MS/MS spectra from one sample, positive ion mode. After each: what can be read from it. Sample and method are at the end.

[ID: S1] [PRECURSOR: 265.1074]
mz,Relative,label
263.132,158,
235.100,213,
223.089,245,
217.085,280,C13H13O3+ (CH4O2 lost)
206.091,208,
205.086,1000,C12H13O3+ (C2H4O2 lost)
190.058,210,
187.080,140,
173.058,816,C11H9O2+ (C3H8O3 lost)
145.065,146,C10H9O+
END
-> Ion formula probably C14H17O5+. The call may need more than this one scan. Estimated probability 0.58. Elutes at 3.0 min.

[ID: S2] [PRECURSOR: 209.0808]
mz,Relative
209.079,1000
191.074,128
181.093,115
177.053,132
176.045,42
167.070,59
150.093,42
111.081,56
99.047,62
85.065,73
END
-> C11H13O4+; most likely C11H12O4 as [M+H]+. No structure assigned. Elutes at 3.1 min.

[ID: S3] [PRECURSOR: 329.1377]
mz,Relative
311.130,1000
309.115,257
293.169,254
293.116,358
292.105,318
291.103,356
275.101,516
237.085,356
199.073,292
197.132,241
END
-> C19H21O5+; most likely C19H20O5 as [M+H]+. No structure assigned. Some main peaks are unassigned, so the spectrum may be mixed. Elutes at 3.1 min.

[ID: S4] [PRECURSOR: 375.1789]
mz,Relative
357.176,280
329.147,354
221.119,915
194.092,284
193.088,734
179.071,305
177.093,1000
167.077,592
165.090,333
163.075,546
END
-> C21H27O6+; most likely C21H26O6 as [M+H]+. No structure assigned. Some main peaks are unassigned, so the spectrum may be mixed. Elutes at 3.1 min.

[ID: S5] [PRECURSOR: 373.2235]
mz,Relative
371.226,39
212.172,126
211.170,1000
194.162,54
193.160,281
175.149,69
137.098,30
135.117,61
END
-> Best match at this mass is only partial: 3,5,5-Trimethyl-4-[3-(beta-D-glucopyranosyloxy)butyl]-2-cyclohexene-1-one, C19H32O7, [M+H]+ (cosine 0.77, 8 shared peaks). Candidate ion formulas, none certain: C19H33O7+ (48% of fragment height). Losses from the precursor: C6H10O5 to 211.170, C6H12O6 to 193.160. Fragments with one fitting formula: 135.117 C10H15+. Elutes at 3.1 min.

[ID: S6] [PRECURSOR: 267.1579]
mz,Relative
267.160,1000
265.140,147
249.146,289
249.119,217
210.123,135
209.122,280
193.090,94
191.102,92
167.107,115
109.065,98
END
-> C15H23O4+; most likely C15H22O4 as [M+H]+. No structure assigned. Elutes at 3.1 min.

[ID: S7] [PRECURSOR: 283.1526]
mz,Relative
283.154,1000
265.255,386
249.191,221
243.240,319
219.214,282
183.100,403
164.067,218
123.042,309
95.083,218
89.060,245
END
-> Fragments with one fitting formula: 89.060 C4H9O2+. Possible markers: 89.060 (polyethylene glycol unit). Elutes at 3.2 min.

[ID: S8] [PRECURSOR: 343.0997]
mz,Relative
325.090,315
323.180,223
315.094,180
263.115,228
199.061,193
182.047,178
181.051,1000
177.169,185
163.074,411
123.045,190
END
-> Losses from the precursor: H2O to 325.090. Elutes at 3.2 min.

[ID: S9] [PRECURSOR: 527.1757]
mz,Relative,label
343.102,255,C15H19O9+
326.101,32,
325.088,36,
211.098,34,
200.064,37,
199.061,68,C9H11O5+
185.081,259,C9H13O4+
182.057,81,
181.050,1000,C9H9O4+
END
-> Tentatively COc1cc(C(=O)OCC2OC(Oc3cc(OC)c(OC)c(OC)c3)C(O)C(O)C2O)cc(OC)c1O or a related isomer (C24H30O13, [M+H]+). Class: Tannins. Estimated probability 0.52. Elutes at 3.3 min.
Possible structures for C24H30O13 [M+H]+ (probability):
  12% COc1cc(C(=O)OCC2OC(Oc3cc(OC)c(OC)c(OC)c3)C(O)C(O)C2O)cc(OC)c1O
  4% COc1cc(OC)c(OC2OC(COC(=O)c3cc(OC)c(O)c(OC)c3)C(O)C(O)C2O)c(OC)c1 (in silico)
  84% none of these

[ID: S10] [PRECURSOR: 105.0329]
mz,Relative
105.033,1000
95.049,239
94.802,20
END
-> Ion formula C7H5O+; adduct and structure open. Possibly formed in the source. Elutes at 3.3 min.

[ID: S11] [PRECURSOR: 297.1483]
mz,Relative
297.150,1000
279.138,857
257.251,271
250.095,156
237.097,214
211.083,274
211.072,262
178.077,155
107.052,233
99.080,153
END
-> Ion formula C19H21O3+; adduct and structure open. Elutes at 3.3 min.

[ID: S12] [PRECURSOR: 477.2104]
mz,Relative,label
315.159,223,C19H23O4+
298.150,268,
297.146,1000,C19H21O3+
280.138,184,
279.135,948,C19H19O2+
267.153,175,
251.097,177,
238.091,124,
237.093,127,
233.082,209,C13H13O4+
END
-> C25H33O9+; most likely C25H32O9 as [M+H]+. No structure assigned. Estimated probability 0.81. Elutes at 3.3 min.

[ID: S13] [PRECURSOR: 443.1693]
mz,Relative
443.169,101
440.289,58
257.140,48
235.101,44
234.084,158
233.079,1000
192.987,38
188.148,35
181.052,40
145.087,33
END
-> [2M+Na]+ of C11H14O4; best candidate, uncertain: 2-(2-Hydroxyethoxy)ethyl benzoate, O=C(OCCOCCO)c1ccccc1. Another ion of the same compound would help confirm this. Estimated probability 0.65. Elutes at 3.3 min.

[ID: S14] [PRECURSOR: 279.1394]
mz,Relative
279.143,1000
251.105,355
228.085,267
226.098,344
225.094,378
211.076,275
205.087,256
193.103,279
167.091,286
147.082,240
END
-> Losses from the precursor: C5H8 to 211.076. Elutes at 3.3 min.

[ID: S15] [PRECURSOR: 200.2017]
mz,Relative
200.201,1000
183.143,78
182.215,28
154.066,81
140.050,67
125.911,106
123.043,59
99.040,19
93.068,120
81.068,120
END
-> Ion formula probably C12H26NO+. This scan alone may not settle the call. Elutes at 3.3 min.

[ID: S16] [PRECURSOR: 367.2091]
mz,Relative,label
367.210,1000,C18H32NaO6+ (precursor)
365.193,78,
365.140,77,
349.194,45,
310.170,27,
309.164,112,
293.142,31,
252.128,44,
251.127,385,C12H20NaO4+
167.077,28,
END
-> Ion formula probably C18H32NaO6+. The call may need more than this one scan. Estimated probability 0.54. Elutes at 3.4 min.

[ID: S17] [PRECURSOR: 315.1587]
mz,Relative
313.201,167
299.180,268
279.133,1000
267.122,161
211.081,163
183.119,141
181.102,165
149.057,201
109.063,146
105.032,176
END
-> Ion formula probably C19H23O4+. Some main peaks are unassigned, so the spectrum may be mixed. Elutes at 3.4 min.

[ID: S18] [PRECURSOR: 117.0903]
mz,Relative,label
117.090,1000,C6H13O2+ (precursor)
99.077,39,
89.059,97,C4H9O2+ (C2H4 lost)
END
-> C6H13O2+; most likely C6H12O2 as [M+H]+. No structure assigned. Estimated probability 0.89. Elutes at 3.5 min.
Possible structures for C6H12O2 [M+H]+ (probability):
  15% hexanoate, CCCCCC(=O)O
  8% 4-Methylvaleric acid, CC(C)CCC(=O)O
  5% 3,3-dimethylbutyric acid, CC(C)(C)CC(=O)O
  5% CCC(C)CC(=O)O
  5% 2-ethylbutyric acid, CCC(CC)C(=O)O
  62% none of these

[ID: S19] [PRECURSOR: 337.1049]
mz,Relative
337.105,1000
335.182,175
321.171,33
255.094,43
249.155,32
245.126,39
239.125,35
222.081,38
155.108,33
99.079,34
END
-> Ion formula probably C18H18NaO5+. Another ion of the same compound would help confirm this. Elutes at 3.5 min.

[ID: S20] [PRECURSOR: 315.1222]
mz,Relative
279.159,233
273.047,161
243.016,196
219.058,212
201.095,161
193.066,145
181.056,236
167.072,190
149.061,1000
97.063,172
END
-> C18H19O5+; most likely C18H18O5 as [M+H]+. No structure assigned. Elutes at 3.6 min.

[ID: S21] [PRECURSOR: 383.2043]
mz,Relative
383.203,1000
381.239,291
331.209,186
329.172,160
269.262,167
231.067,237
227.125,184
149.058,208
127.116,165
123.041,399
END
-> Losses from the precursor: 3 H2O to 329.172. Elutes at 3.6 min.

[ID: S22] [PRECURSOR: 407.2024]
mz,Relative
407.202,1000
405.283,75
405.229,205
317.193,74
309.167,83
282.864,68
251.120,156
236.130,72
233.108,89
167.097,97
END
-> Ion formula probably C20H32NaO7+. The call may need more than this one scan. Elutes at 3.7 min.

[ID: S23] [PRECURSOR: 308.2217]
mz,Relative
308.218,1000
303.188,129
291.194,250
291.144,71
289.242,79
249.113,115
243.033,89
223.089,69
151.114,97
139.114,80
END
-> Losses from the precursor: NH3 to 291.194. Elutes at 3.7 min.

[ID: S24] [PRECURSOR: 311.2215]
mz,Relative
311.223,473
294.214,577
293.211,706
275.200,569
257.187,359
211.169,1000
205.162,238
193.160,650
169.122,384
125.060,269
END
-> C18H31O4+; most likely C18H30O4 as [M+H]+. No structure assigned. Elutes at 3.8 min.

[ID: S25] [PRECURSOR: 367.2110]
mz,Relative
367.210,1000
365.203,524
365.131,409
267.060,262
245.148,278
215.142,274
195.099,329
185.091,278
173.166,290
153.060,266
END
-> Ion formula probably C20H31O6+. Some main peaks are unassigned, so the spectrum may be mixed. Elutes at 3.8 min.

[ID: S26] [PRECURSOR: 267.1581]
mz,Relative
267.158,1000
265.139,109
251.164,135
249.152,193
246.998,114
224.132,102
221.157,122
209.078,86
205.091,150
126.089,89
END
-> C15H23O4+; most likely C15H22O4 as [M+H]+. No structure assigned. Elutes at 3.8 min.

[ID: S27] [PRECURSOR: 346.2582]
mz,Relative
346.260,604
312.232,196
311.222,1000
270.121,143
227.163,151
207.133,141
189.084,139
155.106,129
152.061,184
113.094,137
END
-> Candidate ion formulas, none certain: C18H36NO5+ (37% of fragment height). Losses from the precursor: H2O + NH3 to 311.222. Elutes at 3.8 min.

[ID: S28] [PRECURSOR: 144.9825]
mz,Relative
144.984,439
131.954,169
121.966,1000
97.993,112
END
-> Ion formula C5H2N2NaS+; adduct and structure open. Some main peaks are unassigned, so the spectrum may be mixed. Elutes at 3.9 min.

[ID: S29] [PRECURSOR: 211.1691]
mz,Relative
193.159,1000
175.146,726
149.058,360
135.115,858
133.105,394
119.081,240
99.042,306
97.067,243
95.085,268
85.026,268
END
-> C13H23O2+; most likely C13H22O2 as [M+H]+. No structure assigned. Elutes at 3.9 min.

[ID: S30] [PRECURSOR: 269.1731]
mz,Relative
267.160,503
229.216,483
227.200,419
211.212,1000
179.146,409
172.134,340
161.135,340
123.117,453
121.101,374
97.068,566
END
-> Losses from the precursor: C6H10O4 to 123.117. Fragments with one fitting formula: 123.117 C9H15+. Elutes at 4.0 min.

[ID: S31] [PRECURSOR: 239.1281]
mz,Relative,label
239.127,135,C13H19O4+ (precursor)
237.236,59,
210.804,49,
205.196,63,
193.050,42,
177.067,64,
163.076,1000,C10H11O2+ (C3H8O2 lost)
109.103,39,
105.035,227,
95.083,42,
END
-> Ion formula probably C13H19O4+. The call may need more than this one scan. Estimated probability 0.62. Elutes at 4.0 min.

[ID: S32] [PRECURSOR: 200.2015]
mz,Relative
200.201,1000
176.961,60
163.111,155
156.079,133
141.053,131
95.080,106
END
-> Ion formula probably C12H26NO+. Elutes at 4.0 min.

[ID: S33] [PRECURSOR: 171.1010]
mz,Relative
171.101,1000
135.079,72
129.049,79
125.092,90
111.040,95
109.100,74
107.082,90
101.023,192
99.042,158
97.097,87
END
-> Ion formula probably C9H15O3+. This scan alone may not settle the call. Elutes at 4.1 min.

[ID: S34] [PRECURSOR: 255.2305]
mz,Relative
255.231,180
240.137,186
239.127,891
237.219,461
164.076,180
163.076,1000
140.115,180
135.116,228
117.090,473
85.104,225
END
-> Ion formula probably C16H31O2+. Some main peaks are unassigned, so the spectrum may be mixed. Elutes at 4.1 min.

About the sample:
Instrument: maXis
Run type: blank
Data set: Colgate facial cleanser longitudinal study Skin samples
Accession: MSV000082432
